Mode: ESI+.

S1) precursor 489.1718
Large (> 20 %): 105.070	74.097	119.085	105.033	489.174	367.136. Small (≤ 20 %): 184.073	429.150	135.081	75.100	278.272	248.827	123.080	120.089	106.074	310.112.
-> Formula candidates: C20H29N2O12+ 0.65. Top candidate: [M+H]+ of C20H28N2O12. Under C20H29N2O12+: peaks explained: 429.150 C18H25N2O10+, 367.136 C13H23N2O10+, 310.112 C11H20NO9+, 135.081 C9H11O+, 123.080 C8H11O+, 119.085 C9H11+, 105.070 C8H9+, 105.033 C7H5O+, 74.097 C4H12N+. Retention 5.5 min.

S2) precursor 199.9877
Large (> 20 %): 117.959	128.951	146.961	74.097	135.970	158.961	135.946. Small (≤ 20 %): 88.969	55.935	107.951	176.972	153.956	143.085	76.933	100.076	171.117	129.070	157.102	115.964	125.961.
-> Likely inorganic or metal-containing ion. Retention 5.5 min.

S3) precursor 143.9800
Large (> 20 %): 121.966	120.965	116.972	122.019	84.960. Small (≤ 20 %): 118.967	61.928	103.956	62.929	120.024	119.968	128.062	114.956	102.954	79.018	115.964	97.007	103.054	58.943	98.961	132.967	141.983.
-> Likely inorganic or metal-containing ion. Retention 5.6 min.

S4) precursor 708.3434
Large (> 20 %): 211.148 [C16H19+]	271.169 [C18H23O2+]	169.101 [C13H13+]	81.070 [C6H9+]	93.070 [C7H9+]. Small (≤ 20 %): 131.086 [C10H11+]	155.086 [C12H11+]	143.086 [C11H11+]	183.117 [C14H15+]	105.070 [C8H9+]	129.070 [C10H9+]	91.054 [C7H7+]	79.054 [C6H7+]	331.191 [C20H27O4+]	157.101 [C12H13+]	184.074	117.070 [C9H9+]	119.086 [C9H11+]	141.070 [C11H9+]	67.055 [C5H7+]	212.152	107.086 [C8H11+].
-> Likely formula C32H50O16 ([M+NH4]+, ion C32H54NO16+). Retention 5.6 min.

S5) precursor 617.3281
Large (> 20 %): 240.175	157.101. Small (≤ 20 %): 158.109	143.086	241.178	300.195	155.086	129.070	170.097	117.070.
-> Fragments with one fitting formula: 170.097 C12H12N+, 157.101 C12H13+, 155.086 C12H11+, 143.086 C11H11+, 129.070 C10H9+, 117.070 C9H9+. Formula candidates: C29H49N2O12+ 0.19. Retention 5.6 min.

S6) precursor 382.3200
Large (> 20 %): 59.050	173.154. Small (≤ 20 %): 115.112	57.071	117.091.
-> Fragments with one fitting formula: 173.154 C10H21O2+, 117.091 C6H13O2+, 115.112 C7H15O+, 59.050 C3H7O+, 57.071 C4H9+. Retention 5.6 min.

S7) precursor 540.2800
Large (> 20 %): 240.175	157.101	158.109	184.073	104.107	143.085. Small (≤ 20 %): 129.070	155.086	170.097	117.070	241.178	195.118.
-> Formula candidates: C27H42NO10+ 0.78. Under C27H42NO10+: peaks explained: 240.175 C17H22N+, 195.118 C15H15+, 170.097 C12H12N+, 157.101 C12H13+, 155.086 C12H11+, 143.085 C11H11+, 129.070 C10H9+, 117.070 C9H9+. Retention 5.6 min.

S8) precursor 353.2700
Large (> 20 %): 261.221 [C18H29O+ (C3H8O3 lost)]	95.086 [C7H11+]	81.070 [C6H9+]	93.070 [C7H9+]	107.086 [C8H11+]	121.101 [C9H13+]	67.055 [C5H7+]	135.117 [C10H15+]	109.101 [C8H13+]	79.054 [C6H7+]	149.133 [C11H17+]	173.132 [C13H17+]	243.211 [C18H27+]	294.243	131.086 [C10H11+]	133.101 [C10H13+]	145.101 [C11H13+]	105.070 [C8H9+]	163.148 [C12H19+]	161.132 [C12H17+]	159.117 [C12H15+]	187.148 [C14H19+].
-> A weak lead: MG 18:3, C21H36O4, [M+H]+. Retention 5.6 min.

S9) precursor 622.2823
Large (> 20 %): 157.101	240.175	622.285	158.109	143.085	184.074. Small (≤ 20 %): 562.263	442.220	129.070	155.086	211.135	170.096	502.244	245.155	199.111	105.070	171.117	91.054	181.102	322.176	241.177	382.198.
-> Mass differences fit C2H4O2 to 562.263, C6H12O6 to 442.220. Fragments with one fitting formula: 171.117 C13H15+, 170.096 C12H12N+, 157.101 C12H13+, 155.086 C12H11+, 143.085 C11H11+, 129.070 C10H9+, 105.070 C8H9+, 91.054 C7H7+. Retention 5.6 min.

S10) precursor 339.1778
Large (> 20 %): 339.180 [C16H28NaO6+ (precursor)]	227.052 [C8H12NaO6+]	81.070 [C6H9+]	107.086 [C8H11+]	93.070 [C7H9+]. Small (≤ 20 %): 95.086 [C7H11+]	131.086 [C10H11+]	119.086 [C9H11+]	307.205	149.133 [C11H17+]	247.205	121.101 [C9H13+]	145.101 [C11H13+]	173.134	147.117 [C11H15+]	67.055 [C5H7+]	91.054 [C7H7+]	69.070 [C5H9+]	143.086 [C11H11+]	169.011 [C5H6NaO5+]	155.086 [C12H11+]	117.070 [C9H9+].
-> Likely formula C16H28O6 ([M+Na]+, ion C16H28NaO6+). A better scan would help confirm this. Retention 5.6 min.

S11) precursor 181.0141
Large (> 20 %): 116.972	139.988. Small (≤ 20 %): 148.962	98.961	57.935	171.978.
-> Likely inorganic or metal-containing ion. Retention 5.6 min.

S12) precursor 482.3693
Large (> 20 %): 57.034 [C3H5O+]	157.122 [C9H17O2+]	59.050 [C3H7O+]. Small (≤ 20 %): 99.080 [C6H11O+]	115.076 [C6H11O2+]	117.091 [C6H13O2+]	184.073	101.096 [C6H13O+]	81.070 [C6H9+].
-> Likely formula C24H48O8 ([M+NH4]+, ion C24H52NO8+). Class: Organooxygen compounds. Retention 5.6 min.
Structure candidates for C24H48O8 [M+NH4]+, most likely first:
  C=CCOCC(C)OCC(C)OCC(C)OCC(C)OCC(C)OCC(C)OCC(C)O (in silico), p=0.22
  none of these, p=0.78

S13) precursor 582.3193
Large (> 20 %): 104.107 [C5H14NO+]	184.073 [C5H15NO4P+]	86.097 [C5H12N+]. Small (≤ 20 %): 125.000 [C2H6O4P+]	60.081 [C3H10N+]	582.319 [C30H49NO8P+ (precursor)].
-> Best ion formula, uncertain: C30H49NO8P+. Class: Glycerophospholipids. Retention 5.6 min.

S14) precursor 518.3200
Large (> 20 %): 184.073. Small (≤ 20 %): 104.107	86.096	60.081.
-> Fragments with one fitting formula: 104.107 C5H14NO+, 86.096 C5H12N+. Formula candidates: C24H50NNaO7P+ 0.21. Retention 5.7 min.

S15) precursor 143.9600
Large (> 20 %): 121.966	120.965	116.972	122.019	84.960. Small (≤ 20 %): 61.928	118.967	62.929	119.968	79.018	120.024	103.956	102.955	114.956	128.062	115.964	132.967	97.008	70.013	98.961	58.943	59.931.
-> Likely inorganic or metal-containing ion. Retention 5.7 min.

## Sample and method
Source: Mus musculus
MS platform: Q Exactive
Preparation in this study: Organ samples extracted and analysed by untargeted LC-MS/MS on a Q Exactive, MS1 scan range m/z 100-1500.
Material: heart
Sex: female
Project: ABX 3D Mouse Plates 22-28
Tags: 3DMouse
MassIVE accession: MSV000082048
